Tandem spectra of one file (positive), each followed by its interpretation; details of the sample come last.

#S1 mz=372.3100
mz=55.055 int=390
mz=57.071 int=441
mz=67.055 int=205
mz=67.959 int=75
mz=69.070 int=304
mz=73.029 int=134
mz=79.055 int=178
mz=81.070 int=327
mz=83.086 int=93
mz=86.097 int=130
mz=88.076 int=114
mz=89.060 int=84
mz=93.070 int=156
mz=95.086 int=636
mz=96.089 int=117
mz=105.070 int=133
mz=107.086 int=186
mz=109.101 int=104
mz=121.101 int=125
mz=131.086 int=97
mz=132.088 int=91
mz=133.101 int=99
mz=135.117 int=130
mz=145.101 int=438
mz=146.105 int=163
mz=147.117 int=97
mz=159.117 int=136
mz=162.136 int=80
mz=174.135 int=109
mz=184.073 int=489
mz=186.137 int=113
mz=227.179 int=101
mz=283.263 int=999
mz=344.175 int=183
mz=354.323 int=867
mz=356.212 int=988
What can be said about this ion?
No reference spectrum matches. No formula scored well. Fragments with one fitting formula: 147.117 C11H15+, 131.086 C10H11+, 121.101 C9H13+, 107.086 C8H11+, 105.070 C8H9+, 95.086 C7H11+, 93.070 C7H9+, 89.060 C4H9O2+, 88.076 C4H10NO+, 86.097 C5H12N+, 83.086 C6H11+, 81.070 C6H9+, 79.055 C6H7+, 73.029 C3H5O2+, 69.070 C5H9+, 67.055 C5H7+, 57.071 C4H9+, 55.055 C4H7+. Eluted at 9.2 min.

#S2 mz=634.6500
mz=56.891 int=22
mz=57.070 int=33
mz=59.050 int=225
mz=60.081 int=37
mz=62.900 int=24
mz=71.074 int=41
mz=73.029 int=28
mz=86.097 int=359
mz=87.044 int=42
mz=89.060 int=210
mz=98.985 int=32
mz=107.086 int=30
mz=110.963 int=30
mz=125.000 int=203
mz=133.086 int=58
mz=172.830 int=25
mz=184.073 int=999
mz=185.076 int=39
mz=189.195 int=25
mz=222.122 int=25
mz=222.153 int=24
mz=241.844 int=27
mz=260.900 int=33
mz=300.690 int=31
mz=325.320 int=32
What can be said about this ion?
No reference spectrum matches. No formula scored well. Fragments with one fitting formula: 89.060 C4H9O2+, 86.097 C5H12N+, 59.050 C3H7O+. Often a marker: 89.060 (polyethylene glycol unit); isomers are possible. Eluted at 9.3 min.

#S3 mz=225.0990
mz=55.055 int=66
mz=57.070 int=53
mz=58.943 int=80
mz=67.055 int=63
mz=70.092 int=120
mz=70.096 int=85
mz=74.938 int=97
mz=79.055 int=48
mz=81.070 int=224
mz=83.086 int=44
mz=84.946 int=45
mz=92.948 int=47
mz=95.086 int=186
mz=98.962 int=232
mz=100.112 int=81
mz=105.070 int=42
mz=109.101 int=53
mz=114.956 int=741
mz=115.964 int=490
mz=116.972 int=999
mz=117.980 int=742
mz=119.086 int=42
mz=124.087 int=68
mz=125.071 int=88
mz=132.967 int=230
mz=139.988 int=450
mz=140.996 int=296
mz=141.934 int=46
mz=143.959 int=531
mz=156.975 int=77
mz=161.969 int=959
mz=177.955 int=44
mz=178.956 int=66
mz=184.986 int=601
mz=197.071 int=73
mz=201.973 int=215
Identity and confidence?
Reads as inorganic or metal-containing ion. This scan alone may not settle the call. Eluted at 9.3 min.

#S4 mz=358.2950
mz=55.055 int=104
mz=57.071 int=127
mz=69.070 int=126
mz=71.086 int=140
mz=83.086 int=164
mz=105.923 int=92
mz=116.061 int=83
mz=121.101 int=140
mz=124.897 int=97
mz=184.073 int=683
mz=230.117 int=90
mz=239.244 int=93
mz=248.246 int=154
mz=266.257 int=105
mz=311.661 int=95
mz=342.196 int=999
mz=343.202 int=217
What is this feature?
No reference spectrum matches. No formula scored well. Fragments with one fitting formula: 83.086 C6H11+, 71.086 C5H11+, 69.070 C5H9+, 57.071 C4H9+, 55.055 C4H7+. Eluted at 9.3 min.

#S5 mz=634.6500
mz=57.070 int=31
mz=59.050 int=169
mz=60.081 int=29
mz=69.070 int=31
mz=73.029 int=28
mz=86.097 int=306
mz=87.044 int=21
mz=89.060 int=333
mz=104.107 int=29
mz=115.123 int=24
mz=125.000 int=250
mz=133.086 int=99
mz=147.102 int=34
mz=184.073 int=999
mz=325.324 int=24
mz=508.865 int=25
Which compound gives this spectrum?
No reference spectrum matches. No formula scored well. Fragments with one fitting formula: 89.060 C4H9O2+, 86.097 C5H12N+, 59.050 C3H7O+. Often a marker: 89.060 (polyethylene glycol unit); isomers are possible. Eluted at 9.3 min.

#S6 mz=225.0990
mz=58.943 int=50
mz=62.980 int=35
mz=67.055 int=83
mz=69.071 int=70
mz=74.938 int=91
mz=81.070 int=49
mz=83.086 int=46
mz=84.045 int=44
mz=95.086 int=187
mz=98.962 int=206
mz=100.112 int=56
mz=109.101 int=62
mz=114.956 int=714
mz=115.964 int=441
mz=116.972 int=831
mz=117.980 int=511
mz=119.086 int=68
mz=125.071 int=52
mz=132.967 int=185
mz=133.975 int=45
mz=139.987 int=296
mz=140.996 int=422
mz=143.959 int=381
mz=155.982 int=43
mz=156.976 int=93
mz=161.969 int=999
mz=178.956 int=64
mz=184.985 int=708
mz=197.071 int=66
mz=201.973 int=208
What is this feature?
Reads as inorganic or metal-containing ion. This scan alone may not settle the call. Eluted at 9.3 min.

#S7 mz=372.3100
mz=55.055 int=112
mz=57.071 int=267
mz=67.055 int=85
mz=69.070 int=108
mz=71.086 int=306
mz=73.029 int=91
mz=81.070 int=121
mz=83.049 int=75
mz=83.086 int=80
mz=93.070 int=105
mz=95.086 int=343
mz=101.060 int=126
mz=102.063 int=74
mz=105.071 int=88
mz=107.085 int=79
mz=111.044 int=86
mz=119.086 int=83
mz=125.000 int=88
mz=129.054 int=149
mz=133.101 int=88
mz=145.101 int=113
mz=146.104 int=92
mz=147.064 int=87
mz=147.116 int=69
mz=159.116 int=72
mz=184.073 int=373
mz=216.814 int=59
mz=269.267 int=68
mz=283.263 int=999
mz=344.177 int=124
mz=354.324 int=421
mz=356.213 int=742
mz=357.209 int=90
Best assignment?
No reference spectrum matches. No formula scored well. Fragments with one fitting formula: 119.086 C9H11+, 105.071 C8H9+, 95.086 C7H11+, 93.070 C7H9+, 83.086 C6H11+, 81.070 C6H9+, 73.029 C3H5O2+, 71.086 C5H11+, 69.070 C5H9+, 67.055 C5H7+, 57.071 C4H9+, 55.055 C4H7+. Eluted at 9.3 min.

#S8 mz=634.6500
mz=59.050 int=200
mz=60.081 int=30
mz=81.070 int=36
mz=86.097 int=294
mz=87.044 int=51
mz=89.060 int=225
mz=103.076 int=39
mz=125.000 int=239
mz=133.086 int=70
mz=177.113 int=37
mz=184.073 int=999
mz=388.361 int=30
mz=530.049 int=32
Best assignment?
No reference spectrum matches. No formula scored well. Fragments with one fitting formula: 89.060 C4H9O2+, 87.044 C4H7O2+, 86.097 C5H12N+, 59.050 C3H7O+. Often a marker: 89.060 (polyethylene glycol unit); isomers are possible. Eluted at 9.3 min.

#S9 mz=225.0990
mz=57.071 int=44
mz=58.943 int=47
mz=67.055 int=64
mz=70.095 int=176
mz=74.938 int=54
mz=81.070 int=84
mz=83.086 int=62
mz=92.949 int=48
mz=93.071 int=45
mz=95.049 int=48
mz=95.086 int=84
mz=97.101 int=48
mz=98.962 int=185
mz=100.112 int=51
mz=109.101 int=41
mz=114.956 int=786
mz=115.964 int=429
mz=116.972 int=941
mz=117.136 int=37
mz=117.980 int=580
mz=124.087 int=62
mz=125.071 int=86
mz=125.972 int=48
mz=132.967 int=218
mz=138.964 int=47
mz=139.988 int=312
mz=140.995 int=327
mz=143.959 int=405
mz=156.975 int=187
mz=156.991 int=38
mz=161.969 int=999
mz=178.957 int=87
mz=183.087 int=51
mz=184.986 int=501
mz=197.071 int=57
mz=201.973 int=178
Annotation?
Reads as inorganic or metal-containing ion. This scan alone may not settle the call. Eluted at 9.3 min.

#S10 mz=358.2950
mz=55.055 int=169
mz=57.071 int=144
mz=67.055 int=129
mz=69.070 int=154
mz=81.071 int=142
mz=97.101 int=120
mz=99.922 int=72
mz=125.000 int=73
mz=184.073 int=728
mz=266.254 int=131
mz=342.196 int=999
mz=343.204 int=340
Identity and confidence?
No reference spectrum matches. No formula scored well. Fragments with one fitting formula: 97.101 C7H13+, 81.071 C6H9+, 69.070 C5H9+, 67.055 C5H7+, 57.071 C4H9+, 55.055 C4H7+. Eluted at 9.3 min.

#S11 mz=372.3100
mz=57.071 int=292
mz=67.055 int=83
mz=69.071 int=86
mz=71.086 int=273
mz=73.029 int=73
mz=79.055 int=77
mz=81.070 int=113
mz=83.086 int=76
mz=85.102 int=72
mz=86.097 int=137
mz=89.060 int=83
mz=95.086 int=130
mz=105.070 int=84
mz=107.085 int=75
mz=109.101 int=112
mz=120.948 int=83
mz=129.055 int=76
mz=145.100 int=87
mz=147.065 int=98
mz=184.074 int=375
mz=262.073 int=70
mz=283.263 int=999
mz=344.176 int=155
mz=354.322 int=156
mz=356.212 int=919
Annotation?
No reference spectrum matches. No formula scored well. Fragments with one fitting formula: 109.101 C8H13+, 105.070 C8H9+, 95.086 C7H11+, 89.060 C4H9O2+, 86.097 C5H12N+, 85.102 C6H13+, 83.086 C6H11+, 81.070 C6H9+, 79.055 C6H7+, 73.029 C3H5O2+, 71.086 C5H11+, 69.071 C5H9+, 67.055 C5H7+, 57.071 C4H9+. Eluted at 9.3 min.

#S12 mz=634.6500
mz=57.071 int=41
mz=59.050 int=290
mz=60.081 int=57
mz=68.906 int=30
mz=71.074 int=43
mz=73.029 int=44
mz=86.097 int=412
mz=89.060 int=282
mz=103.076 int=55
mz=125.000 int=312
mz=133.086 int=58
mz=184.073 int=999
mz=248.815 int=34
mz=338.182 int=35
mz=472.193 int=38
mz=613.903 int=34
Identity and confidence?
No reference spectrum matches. No formula scored well. Fragments with one fitting formula: 89.060 C4H9O2+, 86.097 C5H12N+, 60.081 C3H10N+, 59.050 C3H7O+. Often a marker: 89.060 (polyethylene glycol unit); isomers are possible. Eluted at 9.3 min.

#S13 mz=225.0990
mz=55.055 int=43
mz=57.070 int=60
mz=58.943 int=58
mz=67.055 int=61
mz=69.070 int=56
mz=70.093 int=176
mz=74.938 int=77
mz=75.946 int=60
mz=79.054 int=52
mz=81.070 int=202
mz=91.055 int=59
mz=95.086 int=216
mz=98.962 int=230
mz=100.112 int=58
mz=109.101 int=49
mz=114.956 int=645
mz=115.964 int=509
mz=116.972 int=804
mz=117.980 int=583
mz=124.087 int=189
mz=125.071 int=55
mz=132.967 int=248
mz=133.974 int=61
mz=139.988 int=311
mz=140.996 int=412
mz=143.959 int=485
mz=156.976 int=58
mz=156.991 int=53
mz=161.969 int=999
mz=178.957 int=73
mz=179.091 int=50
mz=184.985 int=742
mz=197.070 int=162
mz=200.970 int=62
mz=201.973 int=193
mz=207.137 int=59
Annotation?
Reads as inorganic or metal-containing ion. This scan alone may not settle the call. Eluted at 9.3 min.

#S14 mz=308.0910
mz=55.055 int=352 C4H7+
mz=67.055 int=294 C5H7+
mz=70.043 int=999
mz=70.046 int=232
mz=70.065 int=227
mz=81.070 int=447
mz=95.086 int=465
mz=109.101 int=270
What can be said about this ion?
Ion formula probably C18H14NO4+. This scan alone may not settle the call. Eluted at 9.3 min.

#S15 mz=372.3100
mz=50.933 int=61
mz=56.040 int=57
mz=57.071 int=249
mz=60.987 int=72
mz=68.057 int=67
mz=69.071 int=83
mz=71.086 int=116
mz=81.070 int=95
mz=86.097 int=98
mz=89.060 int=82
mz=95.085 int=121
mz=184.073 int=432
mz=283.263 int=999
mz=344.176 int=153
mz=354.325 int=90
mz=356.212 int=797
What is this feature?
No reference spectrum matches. No formula scored well. Fragments with one fitting formula: 89.060 C4H9O2+, 86.097 C5H12N+, 81.070 C6H9+, 71.086 C5H11+, 69.071 C5H9+, 57.071 C4H9+. Eluted at 9.3 min.

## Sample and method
Sample origin: Papio
MS platform: Q Exactive
Preparation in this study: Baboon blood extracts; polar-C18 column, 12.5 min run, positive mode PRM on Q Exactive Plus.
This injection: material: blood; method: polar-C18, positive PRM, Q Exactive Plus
Data set: Massive UTEP BB Pos PRM 04192019
